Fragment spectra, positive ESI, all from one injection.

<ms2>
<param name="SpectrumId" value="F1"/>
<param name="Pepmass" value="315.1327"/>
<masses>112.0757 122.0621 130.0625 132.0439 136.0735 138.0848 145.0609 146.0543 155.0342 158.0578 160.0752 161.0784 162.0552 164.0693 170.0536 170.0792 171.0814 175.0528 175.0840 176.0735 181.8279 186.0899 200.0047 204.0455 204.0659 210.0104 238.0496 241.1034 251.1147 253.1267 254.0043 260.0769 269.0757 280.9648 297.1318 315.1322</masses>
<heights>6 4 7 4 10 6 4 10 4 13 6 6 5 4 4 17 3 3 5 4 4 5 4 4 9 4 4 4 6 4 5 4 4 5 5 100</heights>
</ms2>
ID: Neutral losses: CH2O2 + H2O to 251.1147, C5H7NO3 to 186.0899. Elutes at 3.0 min.

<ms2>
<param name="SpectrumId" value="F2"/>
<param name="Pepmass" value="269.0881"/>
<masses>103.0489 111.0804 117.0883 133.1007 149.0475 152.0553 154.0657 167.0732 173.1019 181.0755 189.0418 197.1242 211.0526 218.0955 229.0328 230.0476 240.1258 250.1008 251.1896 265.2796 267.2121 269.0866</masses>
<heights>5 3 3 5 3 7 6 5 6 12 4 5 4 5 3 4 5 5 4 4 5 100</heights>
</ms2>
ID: The ion is C13H14N2NaO3+. Another ion of the same compound would help confirm this. Elutes at 3.0 min.

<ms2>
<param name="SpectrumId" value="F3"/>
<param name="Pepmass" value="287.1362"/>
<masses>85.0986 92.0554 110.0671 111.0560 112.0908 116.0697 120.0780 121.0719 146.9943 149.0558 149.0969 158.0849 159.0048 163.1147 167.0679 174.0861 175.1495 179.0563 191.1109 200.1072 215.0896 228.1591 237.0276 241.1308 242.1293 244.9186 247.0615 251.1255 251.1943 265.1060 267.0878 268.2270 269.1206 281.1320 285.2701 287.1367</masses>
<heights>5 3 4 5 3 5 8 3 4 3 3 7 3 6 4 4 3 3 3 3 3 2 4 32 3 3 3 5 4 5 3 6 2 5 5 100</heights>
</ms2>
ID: Neutral losses: CH2O2 to 241.1308. Small ions: 116.0697 C5H10NO2+, 111.0560 C5H7N2O+. Elutes at 3.1 min.

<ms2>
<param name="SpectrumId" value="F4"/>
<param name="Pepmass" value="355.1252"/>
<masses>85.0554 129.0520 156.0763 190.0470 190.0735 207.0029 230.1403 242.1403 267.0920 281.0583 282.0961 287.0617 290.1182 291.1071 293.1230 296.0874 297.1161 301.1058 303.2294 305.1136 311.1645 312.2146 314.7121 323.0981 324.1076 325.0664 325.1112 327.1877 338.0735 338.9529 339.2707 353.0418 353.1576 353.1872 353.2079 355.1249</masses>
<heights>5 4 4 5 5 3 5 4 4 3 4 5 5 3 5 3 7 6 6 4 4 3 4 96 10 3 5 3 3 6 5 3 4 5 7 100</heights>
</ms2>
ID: Ion C17H20N2NaO5+, likely [M+Na]+ of C17H20N2O5; structure open. Another ion of the same compound would help confirm this. Elutes at 3.5 min.
Fragment ions: 355.1249 precursor; 323.0981 C16H16N2NaO4+; 305.1136 C15H17N2O5+; 293.1230 C16H18N2NaO2+; 287.0617 C12H12N2NaO5+; 267.0920 C10H16N2NaO5+; 190.0470 C8H9NNaO3+; 129.0520 C4H10NaO3+

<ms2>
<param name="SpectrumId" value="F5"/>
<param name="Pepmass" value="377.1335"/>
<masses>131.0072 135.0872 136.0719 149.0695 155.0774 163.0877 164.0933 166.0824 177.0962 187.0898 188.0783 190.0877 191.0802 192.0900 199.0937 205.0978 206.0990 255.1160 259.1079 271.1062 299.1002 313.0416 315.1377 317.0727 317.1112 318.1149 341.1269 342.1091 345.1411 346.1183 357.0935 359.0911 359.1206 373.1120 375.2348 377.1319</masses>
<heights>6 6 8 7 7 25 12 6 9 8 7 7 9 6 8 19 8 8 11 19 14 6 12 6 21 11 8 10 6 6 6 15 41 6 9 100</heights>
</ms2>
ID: Neutral losses: H2O to 359.1206, C2H4O2 to 317.1112. Ranked ion formulas (unconfirmed): C19H22FN2O3S+ 0.68. Top candidate: [M+H]+ of C19H21FN2O3S. Assuming C19H22FN2O3S+: main product ions: 359.1206 C19H20FN2O2S+, 318.1149 C17H20NO3S+, 317.1112 C17H18FN2OS+, 317.0727 C16H14FN2O2S+, 315.1377 C19H20FO3+, 299.1002 C17H16FN2S+, 271.1062 C15H15N2O3+, 199.0937 C11H16FS+, 149.0695 C8H9N2O+, 131.0072 C4H4FN2S+. Elutes at 3.5 min.

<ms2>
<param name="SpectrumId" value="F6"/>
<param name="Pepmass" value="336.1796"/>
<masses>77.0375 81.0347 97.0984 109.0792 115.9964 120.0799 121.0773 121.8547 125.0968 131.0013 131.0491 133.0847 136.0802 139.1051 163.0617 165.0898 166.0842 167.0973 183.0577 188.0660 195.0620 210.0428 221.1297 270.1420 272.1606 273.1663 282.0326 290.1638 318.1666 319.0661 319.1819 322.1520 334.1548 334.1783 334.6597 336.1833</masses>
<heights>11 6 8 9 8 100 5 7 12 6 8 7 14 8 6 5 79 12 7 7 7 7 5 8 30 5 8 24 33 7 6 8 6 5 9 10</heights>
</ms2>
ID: Ion C18H26NO5+, likely [M+H]+ of C18H25NO5; structure open. Elutes at 3.9 min.
Candidates for C18H25NO5 [M+H]+, with the chance of each: 0.08 9-[[(1S)-1-carboxy-2-phenylethyl]amino]-9-oxononanoic acid, O=C(O)CCCCCCCC(=O)NC(Cc1ccccc1)C(=O)O (in silico); 0.04 CCCCCCC(C(=O)O)C(=O)NC(Cc1ccccc1)C(=O)O (in silico); 0.88 other
Fragment ions: 318.1666 C18H24NO4+; 221.1297 C17H17+; 166.0842 C9H12NO2+; 165.0898 C10H13O2+; 131.0491 C9H7O+; 125.0968 C8H13O+; 120.0799 C8H10N+; 115.9964 C3H2NO4+; 77.0375 C6H5+

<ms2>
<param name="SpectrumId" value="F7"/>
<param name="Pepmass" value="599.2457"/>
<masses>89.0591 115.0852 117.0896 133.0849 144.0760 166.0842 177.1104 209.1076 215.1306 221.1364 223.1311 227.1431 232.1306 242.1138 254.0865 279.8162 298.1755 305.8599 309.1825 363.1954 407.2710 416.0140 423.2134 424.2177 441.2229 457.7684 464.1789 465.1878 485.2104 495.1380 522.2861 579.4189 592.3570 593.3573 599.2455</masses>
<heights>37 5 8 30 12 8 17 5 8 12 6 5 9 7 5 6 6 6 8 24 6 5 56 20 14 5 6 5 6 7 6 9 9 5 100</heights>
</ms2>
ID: Ion C30H40NaO11+, likely [M+Na]+ of C30H40O11; structure open. Another ion of the same compound would help confirm this. Elutes at 4.0 min.
Fragment ions: 599.2455 precursor; 227.1431 C16H19O+; 221.1364 C10H21O5+; 177.1104 C8H17O4+; 133.0849 C6H13O3+; 117.0896 C6H13O2+; 89.0591 C4H9O2+

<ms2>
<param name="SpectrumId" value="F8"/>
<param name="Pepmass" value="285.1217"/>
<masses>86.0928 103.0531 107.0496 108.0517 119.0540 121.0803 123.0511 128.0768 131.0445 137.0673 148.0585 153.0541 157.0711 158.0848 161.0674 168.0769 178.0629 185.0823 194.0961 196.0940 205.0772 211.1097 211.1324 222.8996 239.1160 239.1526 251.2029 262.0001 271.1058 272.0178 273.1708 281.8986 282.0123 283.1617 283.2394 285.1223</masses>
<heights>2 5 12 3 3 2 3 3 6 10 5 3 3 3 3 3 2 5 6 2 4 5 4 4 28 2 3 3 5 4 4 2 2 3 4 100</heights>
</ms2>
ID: Ion formula probably C16H17N2O3+. Elutes at 4.1 min.
Fragment ions: 285.1223 precursor; 271.1058 C15H15N2O3+; 239.1160 C15H15N2O+; 211.1097 C15H15O+; 196.0940 C10H14NO3+; 194.0961 C14H12N+; 178.0629 C13H8N+; 153.0541 C8H9O3+; 131.0445 C4H7N2O3+; 107.0496 C7H7O+; 103.0531 C8H7+

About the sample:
Source: Homo sapiens
MS platform: maXis impact HD
Study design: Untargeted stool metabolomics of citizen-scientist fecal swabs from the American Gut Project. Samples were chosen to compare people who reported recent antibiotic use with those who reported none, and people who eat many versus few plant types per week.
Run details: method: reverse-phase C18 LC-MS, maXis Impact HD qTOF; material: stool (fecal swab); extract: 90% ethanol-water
Title: American Gut Phase 1 - Metabolomics
Repository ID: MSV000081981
